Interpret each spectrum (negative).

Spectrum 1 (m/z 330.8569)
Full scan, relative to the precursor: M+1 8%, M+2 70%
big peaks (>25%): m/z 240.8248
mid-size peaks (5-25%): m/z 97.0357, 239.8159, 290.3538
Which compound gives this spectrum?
Reads as inorganic or metal-containing ion. Confidence 0.65. tR 25.2 min. Collision energy 21.5.

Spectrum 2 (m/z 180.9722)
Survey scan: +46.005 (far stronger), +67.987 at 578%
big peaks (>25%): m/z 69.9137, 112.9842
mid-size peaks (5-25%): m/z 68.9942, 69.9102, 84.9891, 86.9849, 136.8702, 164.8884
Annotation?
Reads as inorganic or metal-containing ion. Confidence 0.80. tR 25.2 min. Collision energy 21.5.

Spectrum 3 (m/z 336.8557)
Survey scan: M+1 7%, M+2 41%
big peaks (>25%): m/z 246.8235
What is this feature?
Reads as inorganic or metal-containing ion. Confidence 0.65. tR 25.2 min. Collision energy 21.5.

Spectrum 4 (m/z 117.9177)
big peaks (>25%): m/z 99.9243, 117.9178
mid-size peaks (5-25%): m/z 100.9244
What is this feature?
Reads as inorganic or metal-containing ion. A better scan would help confirm this. Confidence 0.78. The spectrum may be mixed. tR 25.2 min. Collision energy 21.5.

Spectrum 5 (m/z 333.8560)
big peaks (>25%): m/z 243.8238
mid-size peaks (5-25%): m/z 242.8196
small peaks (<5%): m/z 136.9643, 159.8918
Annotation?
Reads as inorganic or metal-containing ion. A better scan would help confirm this. Confidence 0.78. tR 25.2 min. Collision energy 21.5.

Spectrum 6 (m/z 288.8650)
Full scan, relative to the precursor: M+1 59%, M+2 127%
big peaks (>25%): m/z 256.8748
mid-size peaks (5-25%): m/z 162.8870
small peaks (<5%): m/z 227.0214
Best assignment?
Reads as inorganic or metal-containing ion. Confidence 0.65. tR 25.2 min. Collision energy 21.5.

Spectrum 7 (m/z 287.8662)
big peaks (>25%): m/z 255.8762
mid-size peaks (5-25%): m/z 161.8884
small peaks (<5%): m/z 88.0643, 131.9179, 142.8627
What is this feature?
Reads as inorganic or metal-containing ion. Confidence 0.65. tR 25.2 min. Collision energy 21.5.

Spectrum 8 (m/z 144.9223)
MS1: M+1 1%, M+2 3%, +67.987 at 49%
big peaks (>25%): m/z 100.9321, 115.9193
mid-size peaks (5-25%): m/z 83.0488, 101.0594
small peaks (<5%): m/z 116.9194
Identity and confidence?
Reads as inorganic or metal-containing ion. Confidence 0.80. tR 25.2 min. Collision energy 21.5.

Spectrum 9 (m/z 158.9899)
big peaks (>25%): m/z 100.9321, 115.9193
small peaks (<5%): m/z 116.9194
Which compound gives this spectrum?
Reads as inorganic or metal-containing ion. Confidence 0.80. The spectrum may be mixed. tR 25.2 min. Collision energy 21.5.

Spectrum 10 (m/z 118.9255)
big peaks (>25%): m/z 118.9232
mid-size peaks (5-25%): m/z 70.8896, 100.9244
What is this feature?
Reads as inorganic or metal-containing ion. A better scan would help confirm this. Confidence 0.78. The spectrum may be mixed. tR 25.2 min. Collision energy 21.5.

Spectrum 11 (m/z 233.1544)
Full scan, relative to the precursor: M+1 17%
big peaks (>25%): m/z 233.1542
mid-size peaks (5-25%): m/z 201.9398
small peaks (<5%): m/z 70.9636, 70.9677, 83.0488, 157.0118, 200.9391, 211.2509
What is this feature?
Reads as inorganic or metal-containing ion. A better scan would help confirm this. Confidence 0.78. tR 25.3 min. Collision energy 21.5.

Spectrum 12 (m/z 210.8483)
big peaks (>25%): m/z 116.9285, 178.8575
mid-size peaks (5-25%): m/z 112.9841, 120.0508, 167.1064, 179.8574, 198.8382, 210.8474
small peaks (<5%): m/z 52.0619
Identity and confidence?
Reads as inorganic or metal-containing ion. Confidence 0.80. The spectrum may be mixed. tR 25.3 min. Collision energy 21.5.

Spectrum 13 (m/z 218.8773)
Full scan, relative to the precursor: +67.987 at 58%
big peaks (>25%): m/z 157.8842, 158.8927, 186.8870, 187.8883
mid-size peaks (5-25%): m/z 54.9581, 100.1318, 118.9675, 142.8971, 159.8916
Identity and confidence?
Reads as inorganic or metal-containing ion. Confidence 0.80. tR 25.3 min. Collision energy 21.5.

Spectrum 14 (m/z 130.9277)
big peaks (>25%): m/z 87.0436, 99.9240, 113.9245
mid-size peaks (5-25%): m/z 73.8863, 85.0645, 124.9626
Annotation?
Reads as inorganic or metal-containing ion. Confidence 0.80. The spectrum may be mixed. tR 25.3 min. Collision energy 21.5.

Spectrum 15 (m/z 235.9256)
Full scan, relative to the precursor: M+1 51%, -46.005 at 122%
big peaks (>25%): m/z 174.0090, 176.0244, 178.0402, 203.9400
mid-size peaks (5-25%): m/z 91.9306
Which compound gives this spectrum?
Reads as inorganic or metal-containing ion. A better scan would help confirm this. Confidence 0.78. tR 25.3 min. Collision energy 21.5.

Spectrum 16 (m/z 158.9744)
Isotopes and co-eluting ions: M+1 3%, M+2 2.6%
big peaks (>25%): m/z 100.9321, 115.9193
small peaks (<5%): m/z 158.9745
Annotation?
Reads as inorganic or metal-containing ion. Confidence 0.80. tR 25.3 min. Collision energy 21.5.

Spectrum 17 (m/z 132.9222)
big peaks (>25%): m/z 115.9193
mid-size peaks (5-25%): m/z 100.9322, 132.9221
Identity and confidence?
Reads as inorganic or metal-containing ion. A better scan would help confirm this. Confidence 0.77. tR 25.3 min. Collision energy 21.5.

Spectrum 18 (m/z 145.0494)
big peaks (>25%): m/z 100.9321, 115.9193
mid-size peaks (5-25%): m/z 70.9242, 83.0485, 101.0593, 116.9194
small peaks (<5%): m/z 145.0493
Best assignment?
Reads as inorganic or metal-containing ion. Confidence 0.80. The spectrum may be mixed. tR 25.3 min. Collision energy 21.5.

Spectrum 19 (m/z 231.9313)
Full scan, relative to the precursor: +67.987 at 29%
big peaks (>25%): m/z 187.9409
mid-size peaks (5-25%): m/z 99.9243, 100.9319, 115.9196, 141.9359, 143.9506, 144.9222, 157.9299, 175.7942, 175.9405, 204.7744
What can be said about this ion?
Reads as inorganic or metal-containing ion. Confidence 0.80. tR 25.3 min. Collision energy 21.5.

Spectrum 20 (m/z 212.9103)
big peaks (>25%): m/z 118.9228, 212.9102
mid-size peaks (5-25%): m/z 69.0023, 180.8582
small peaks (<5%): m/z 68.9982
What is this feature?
Reads as inorganic or metal-containing ion. Confidence 0.80. tR 25.3 min. Collision energy 21.5.

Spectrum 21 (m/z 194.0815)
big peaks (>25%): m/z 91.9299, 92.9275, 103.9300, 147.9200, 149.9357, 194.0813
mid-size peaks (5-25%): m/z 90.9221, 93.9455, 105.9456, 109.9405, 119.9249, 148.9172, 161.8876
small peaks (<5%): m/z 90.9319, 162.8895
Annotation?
Reads as inorganic or metal-containing ion. Confidence 0.80. The spectrum may be mixed. tR 25.3 min. Collision energy 21.5.

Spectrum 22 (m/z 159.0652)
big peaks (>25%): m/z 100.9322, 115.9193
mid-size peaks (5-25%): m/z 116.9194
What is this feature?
Reads as inorganic or metal-containing ion. Confidence 0.80. The spectrum may be mixed. tR 25.3 min. Collision energy 21.5.

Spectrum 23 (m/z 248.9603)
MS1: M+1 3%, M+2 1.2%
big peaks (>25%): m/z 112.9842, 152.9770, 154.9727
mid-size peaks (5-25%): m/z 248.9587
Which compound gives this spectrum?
Reads as inorganic or metal-containing ion. Confidence 0.80. tR 25.3 min. Collision energy 21.5.

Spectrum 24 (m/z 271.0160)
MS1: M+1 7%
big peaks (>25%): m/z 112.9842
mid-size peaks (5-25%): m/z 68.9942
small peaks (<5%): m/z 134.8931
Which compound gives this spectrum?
Reads as inorganic or metal-containing ion. Confidence 0.80. tR 25.3 min. Collision energy 21.5.

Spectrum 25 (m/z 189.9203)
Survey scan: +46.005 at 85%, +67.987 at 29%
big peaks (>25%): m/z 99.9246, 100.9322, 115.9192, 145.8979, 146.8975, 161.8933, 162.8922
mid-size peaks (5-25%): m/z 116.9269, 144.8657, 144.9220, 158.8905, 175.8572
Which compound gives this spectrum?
Reads as inorganic or metal-containing ion. Confidence 0.80. tR 25.3 min. Collision energy 21.5.

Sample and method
Organism or sample type: Solanum lycopersicum
MS platform: Thermo Q Exactive Plus Orbitrap
Method: C30 reversed phase, negative mode
Material: roots
Extract: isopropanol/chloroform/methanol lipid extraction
Treatment: control (no waterlogging)
Strain: Moneymaker
Run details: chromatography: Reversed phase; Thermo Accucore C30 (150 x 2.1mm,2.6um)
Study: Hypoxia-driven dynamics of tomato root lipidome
